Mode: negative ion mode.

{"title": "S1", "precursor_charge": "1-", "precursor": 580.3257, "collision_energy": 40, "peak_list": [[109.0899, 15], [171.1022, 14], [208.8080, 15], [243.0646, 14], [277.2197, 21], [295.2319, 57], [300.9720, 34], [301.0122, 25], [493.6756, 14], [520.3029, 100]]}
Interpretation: Composition C27H51NO10P-; not identified further. A better scan would help confirm this. The spectrum may be mixed. RT = 7.2 min

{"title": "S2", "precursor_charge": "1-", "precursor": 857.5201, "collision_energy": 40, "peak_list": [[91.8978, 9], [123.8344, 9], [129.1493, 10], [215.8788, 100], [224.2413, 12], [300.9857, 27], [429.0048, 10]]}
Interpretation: Best ion formula, uncertain: C45H78O13P-. A better scan would help confirm this. Much of the strong signal is not assigned to this ion. RT = 7.2 min

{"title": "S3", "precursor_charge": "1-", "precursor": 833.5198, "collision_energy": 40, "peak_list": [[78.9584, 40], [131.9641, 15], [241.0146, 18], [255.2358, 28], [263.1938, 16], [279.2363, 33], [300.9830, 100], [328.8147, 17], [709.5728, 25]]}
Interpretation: Composition C43H78O13P-; not identified further. RT = 7.2 min

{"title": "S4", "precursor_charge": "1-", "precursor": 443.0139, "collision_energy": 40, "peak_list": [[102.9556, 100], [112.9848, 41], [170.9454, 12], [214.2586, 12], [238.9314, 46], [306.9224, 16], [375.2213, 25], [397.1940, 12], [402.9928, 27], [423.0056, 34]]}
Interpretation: Reads as inorganic or metal-containing ion. The spectrum may be mixed. RT = 7.2 min

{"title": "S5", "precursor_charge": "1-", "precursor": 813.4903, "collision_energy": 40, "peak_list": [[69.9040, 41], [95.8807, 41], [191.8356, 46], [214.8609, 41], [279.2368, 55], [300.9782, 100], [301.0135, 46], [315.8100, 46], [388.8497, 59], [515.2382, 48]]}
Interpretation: Best ion formula, uncertain: C43H74O12P-. This ion alone may not settle the call. Much of the strong signal is not assigned to this ion. RT = 7.2 min

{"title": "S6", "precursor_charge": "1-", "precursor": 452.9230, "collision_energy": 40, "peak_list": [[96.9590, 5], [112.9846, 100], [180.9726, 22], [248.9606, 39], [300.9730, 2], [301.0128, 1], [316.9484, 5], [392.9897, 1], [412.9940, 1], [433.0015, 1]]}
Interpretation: Reads as inorganic or metal-containing ion. RT = 7.2 min

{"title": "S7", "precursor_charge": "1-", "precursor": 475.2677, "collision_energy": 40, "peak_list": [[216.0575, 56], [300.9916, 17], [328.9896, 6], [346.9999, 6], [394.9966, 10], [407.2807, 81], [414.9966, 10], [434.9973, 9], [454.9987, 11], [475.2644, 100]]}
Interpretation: Best ion formula, uncertain: C25H40NaO7-. This ion alone may not settle the call. The spectrum may be mixed. RT = 7.2 min

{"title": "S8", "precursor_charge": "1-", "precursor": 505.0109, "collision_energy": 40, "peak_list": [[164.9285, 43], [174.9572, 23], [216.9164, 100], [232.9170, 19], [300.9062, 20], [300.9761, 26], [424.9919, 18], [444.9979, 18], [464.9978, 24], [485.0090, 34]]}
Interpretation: Reads as inorganic or metal-containing ion. The spectrum may be mixed. RT = 7.2 min

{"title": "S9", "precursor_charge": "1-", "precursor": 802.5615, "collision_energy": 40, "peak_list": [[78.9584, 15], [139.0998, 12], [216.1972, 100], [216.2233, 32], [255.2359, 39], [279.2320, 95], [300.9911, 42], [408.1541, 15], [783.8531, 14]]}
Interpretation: Best ion formula, uncertain: C43H81NO10P-. RT = 7.2 min

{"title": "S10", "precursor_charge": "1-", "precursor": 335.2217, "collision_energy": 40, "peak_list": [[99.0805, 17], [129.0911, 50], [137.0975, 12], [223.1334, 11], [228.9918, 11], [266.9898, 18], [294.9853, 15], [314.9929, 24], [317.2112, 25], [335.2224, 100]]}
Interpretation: Best ion formula, uncertain: C20H31O4-. A better scan would help confirm this. RT = 7.2 min

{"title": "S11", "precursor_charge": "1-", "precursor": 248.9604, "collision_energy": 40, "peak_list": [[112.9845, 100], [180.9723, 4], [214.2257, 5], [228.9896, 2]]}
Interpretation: Likely salt cluster ion: C4O4F6Na-. RT = 7.2 min

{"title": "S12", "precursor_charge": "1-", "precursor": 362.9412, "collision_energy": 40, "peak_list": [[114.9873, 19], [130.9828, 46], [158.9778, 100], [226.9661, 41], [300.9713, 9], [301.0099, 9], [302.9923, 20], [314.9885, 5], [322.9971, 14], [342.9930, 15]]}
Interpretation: Reads as inorganic or metal-containing ion. The spectrum may be mixed. RT = 7.1 min

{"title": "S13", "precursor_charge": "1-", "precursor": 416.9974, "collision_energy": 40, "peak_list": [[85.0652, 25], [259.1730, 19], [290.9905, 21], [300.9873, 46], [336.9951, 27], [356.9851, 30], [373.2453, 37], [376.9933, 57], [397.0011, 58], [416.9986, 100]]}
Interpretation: Best ion formula, uncertain: C14H8F7N2OS2-. This ion alone may not settle the call. The spectrum may be mixed. RT = 7.2 min

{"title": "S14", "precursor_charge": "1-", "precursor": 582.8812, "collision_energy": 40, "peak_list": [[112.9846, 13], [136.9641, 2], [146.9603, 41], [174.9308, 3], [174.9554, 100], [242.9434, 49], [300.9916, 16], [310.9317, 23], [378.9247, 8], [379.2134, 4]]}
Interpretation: Reads as inorganic or metal-containing ion. RT = 7.2 min

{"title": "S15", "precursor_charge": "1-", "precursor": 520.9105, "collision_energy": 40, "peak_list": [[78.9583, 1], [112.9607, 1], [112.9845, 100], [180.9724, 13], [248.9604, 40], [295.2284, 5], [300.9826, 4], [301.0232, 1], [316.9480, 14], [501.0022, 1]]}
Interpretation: Reads as inorganic or metal-containing ion. RT = 7.1 min

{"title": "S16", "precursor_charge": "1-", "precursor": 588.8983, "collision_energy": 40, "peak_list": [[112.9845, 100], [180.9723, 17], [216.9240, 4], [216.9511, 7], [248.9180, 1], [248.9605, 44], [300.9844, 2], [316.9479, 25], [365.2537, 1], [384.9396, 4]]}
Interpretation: Reads as inorganic or metal-containing ion. RT = 7.1 min

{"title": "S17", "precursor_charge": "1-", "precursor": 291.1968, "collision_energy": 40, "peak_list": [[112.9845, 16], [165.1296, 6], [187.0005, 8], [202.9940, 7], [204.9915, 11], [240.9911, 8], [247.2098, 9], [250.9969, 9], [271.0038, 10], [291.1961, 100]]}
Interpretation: Composition C18H27O3-; not identified further. This ion alone may not settle the call. The spectrum may be mixed. RT = 7.1 min

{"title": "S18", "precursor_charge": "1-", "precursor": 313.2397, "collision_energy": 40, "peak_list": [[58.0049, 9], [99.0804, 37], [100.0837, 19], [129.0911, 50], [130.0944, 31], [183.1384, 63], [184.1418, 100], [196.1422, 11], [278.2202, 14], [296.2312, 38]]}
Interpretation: Composition C18H33O4-; not identified further. Much of the strong signal is not assigned to this ion. RT = 7.2 min

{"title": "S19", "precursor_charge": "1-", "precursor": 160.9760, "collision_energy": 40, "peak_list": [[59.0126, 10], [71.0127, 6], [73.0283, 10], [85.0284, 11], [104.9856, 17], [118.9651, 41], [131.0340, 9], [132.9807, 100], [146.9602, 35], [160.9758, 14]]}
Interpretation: Neutral losses: CO to 132.9807, C2H2O to 118.9651. RT = 7.1 min

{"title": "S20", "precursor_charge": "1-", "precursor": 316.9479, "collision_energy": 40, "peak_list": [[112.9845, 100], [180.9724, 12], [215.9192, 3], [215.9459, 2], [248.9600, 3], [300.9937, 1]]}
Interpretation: Likely salt cluster ion: C5HO6F6Na2-. RT = 7.2 min

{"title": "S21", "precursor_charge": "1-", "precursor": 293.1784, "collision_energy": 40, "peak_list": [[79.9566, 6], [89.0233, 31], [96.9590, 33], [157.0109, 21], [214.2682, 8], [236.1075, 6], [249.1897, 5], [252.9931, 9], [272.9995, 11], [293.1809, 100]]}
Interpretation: Ranked ion formulas (unconfirmed): C14H29O4S-, score 0.44. The spectrum may be mixed. RT = 7.2 min

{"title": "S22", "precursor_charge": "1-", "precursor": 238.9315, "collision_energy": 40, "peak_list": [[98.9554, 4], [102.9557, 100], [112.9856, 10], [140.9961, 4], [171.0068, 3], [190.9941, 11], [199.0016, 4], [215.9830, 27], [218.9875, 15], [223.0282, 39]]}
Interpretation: Likely salt cluster ion: C3H3O6ClNa3-. RT = 7.1 min

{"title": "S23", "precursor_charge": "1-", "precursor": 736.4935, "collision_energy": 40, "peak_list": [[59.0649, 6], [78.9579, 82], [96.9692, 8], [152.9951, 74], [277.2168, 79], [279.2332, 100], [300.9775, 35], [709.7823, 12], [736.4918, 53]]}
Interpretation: Composition C41H71NO8P-; not identified further. RT = 7.2 min.
Peak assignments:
m/z 78.9579 O3P-
m/z 96.9692 H2O4P-
m/z 152.9951 C3H6O5P-
m/z 736.4918 precursor

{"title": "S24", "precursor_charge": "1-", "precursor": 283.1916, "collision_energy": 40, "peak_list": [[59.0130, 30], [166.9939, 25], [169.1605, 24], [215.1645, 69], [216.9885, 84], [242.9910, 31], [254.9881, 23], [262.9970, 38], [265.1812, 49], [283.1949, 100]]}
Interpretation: Unknown. The spectrum may be mixed. RT = 7.1 min

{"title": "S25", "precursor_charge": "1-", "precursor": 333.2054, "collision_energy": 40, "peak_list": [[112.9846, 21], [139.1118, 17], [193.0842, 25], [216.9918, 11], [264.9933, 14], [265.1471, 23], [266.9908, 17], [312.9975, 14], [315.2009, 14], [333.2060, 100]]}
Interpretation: Not annotated. The spectrum may be mixed. RT = 7.1 min

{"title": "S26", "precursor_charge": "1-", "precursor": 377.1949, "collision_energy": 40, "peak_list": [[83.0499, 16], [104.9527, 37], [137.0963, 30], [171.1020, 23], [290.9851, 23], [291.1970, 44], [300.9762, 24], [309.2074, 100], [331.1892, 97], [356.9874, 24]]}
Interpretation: Composition C19H30NaO6-; not identified further. This ion alone may not settle the call. RT = 7.1 min

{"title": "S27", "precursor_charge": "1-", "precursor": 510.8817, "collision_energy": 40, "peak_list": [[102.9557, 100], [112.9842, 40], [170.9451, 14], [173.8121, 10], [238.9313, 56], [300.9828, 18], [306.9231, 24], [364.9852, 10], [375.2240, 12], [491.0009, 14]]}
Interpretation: Reads as inorganic or metal-containing ion. The spectrum may be mixed. RT = 7.1 min

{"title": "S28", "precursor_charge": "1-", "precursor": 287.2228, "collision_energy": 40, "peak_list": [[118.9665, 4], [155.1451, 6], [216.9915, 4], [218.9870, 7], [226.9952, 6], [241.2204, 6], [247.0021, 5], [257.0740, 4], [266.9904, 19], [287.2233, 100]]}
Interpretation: Not annotated. RT = 7.2 min

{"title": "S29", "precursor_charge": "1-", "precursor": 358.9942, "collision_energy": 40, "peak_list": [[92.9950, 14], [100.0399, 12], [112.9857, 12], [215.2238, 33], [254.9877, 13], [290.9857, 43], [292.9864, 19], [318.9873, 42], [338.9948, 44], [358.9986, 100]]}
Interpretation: Not annotated. The spectrum may be mixed. RT = 7.1 min

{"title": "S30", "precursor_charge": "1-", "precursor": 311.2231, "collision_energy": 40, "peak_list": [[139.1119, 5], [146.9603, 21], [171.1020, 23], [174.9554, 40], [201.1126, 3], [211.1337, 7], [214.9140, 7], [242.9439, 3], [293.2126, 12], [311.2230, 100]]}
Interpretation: No annotation. RT = 7.2 min

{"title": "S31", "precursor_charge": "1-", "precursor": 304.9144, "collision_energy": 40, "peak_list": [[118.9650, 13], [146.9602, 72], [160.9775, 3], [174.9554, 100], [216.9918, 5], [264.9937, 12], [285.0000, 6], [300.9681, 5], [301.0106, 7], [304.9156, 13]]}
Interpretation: Reads as inorganic or metal-containing ion. The spectrum may be mixed. RT = 7.2 min

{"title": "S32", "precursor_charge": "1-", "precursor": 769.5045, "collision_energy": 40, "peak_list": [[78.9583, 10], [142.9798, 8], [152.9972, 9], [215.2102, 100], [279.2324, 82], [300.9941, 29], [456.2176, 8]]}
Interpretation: Best ion formula, uncertain: C42H74O10P-. A better scan would help confirm this. Much of the strong signal is not assigned to this ion. RT = 7.1 min

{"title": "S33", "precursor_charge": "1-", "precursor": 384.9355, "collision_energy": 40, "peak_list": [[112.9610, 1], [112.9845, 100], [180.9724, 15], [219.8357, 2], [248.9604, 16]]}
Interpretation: Likely salt cluster ion: C6O6F9Na2-. RT = 7.2 min

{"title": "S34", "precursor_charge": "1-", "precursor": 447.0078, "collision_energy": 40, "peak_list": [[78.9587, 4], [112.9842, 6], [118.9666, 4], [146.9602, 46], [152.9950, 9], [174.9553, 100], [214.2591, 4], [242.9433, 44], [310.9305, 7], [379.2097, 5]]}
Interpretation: Reads as inorganic or metal-containing ion. The spectrum may be mixed. RT = 7.2 min

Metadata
Source: Triticum aestivum
Instrument: Thermo Q Exactive HF-X Orbitrap
Method: negative polarity, C18
Extract: 80% methanol
Strain: Zhoumai 22
Material: grain
This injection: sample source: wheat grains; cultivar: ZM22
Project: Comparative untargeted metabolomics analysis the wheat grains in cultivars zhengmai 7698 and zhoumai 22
